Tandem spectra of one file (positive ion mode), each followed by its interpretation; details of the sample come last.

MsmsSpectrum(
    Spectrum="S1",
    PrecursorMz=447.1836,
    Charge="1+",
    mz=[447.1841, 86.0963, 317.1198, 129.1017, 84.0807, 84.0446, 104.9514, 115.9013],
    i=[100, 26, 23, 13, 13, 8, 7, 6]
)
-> By mass alone: 86.0963 C5H12N+, 84.0807 C5H10N+, 84.0446 C4H6NO+. Often a marker: 86.0963 (leucine or isoleucine immonium), 84.0807 (lysine or pipecolate immonium), 84.0446 (glutamate or glutamine fragment); isomers are possible. Tentative formulas, best first: C25H27N4O2S+ (79% of fragment height); C27H28ClN2O2+ (79% of fragment height). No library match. Eluted at 0.5 min.

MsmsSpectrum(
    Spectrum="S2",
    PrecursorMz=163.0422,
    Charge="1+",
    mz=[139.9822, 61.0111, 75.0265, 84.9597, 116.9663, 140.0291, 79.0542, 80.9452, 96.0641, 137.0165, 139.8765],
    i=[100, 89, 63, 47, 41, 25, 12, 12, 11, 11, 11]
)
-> Tentative composition C6H11O3S+. Much of the strong signal is not assigned to this ion. Eluted at 1.2 min.

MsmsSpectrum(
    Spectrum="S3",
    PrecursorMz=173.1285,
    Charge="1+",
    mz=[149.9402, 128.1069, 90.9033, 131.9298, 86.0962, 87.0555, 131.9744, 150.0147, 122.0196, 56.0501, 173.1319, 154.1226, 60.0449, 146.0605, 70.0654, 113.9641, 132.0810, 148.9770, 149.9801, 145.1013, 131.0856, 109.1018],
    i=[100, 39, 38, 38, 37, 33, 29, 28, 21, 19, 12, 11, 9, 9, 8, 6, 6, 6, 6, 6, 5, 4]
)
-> Ion formula C8H17N2O2+; adduct and structure open. This scan alone may not settle the call. Much of the strong signal is not assigned to this ion. Eluted at 2.6 min.

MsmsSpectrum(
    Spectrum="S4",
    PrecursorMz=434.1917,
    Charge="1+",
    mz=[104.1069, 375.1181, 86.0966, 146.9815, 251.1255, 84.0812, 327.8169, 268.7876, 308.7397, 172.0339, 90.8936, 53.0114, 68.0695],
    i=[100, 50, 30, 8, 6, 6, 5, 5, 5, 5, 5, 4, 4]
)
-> Tentatively the lipid LPC 9:1;O (C17H34NO8P, [M+Na]+). Eluted at 2.7 min.
Peak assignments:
  84.0812 C5H10N+
  86.0966 C5H12N+
  104.1069 C5H14NO+
  146.9815 C2H5NaO4P+
  251.1255 C12H20NaO4+
  375.1181 C14H25NaO8P+

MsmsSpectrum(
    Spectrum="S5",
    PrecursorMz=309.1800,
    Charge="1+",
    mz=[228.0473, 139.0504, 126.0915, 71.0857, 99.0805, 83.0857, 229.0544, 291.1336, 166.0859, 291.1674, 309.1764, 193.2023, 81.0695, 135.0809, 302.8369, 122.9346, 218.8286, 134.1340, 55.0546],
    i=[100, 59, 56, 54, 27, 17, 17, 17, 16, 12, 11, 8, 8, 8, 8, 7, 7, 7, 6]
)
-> Tentative composition C16H25N2O4+. Another ion of the same compound would help confirm this. Eluted at 3.1 min.
Peak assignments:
  55.0546 C4H7+
  71.0857 C5H11+
  81.0695 C6H9+
  83.0857 C6H11+
  99.0805 C6H11O+
  126.0915 C7H12NO+
  135.0809 C9H11O+
  139.0504 C6H7N2O2+
  166.0859 C9H12NO2+

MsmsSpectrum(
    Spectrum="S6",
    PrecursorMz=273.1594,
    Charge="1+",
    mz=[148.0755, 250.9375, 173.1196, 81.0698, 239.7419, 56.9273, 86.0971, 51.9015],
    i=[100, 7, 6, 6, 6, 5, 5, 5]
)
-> Tentative composition C16H21N2O2+. Eluted at 3.5 min.
Peak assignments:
  81.0698 C6H9+
  86.0971 C5H12N+
  148.0755 C9H10NO+

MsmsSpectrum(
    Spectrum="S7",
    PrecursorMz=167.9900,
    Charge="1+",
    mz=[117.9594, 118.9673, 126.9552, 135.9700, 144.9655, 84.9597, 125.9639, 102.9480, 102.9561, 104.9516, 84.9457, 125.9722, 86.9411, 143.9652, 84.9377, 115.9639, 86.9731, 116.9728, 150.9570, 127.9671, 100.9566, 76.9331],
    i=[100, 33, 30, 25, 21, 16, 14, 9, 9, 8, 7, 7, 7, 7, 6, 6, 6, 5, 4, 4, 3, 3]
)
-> Reads as inorganic or metal-containing ion. Eluted at 11.9 min.

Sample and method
Sample origin: Rattus
MS platform: Q Exactive
Study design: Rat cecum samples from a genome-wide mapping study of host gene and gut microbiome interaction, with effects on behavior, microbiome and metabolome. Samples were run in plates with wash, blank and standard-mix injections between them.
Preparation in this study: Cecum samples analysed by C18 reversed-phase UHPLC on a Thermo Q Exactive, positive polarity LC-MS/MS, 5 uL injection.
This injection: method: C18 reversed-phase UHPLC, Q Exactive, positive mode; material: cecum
Project: SEED - Rat Cecum
Accession: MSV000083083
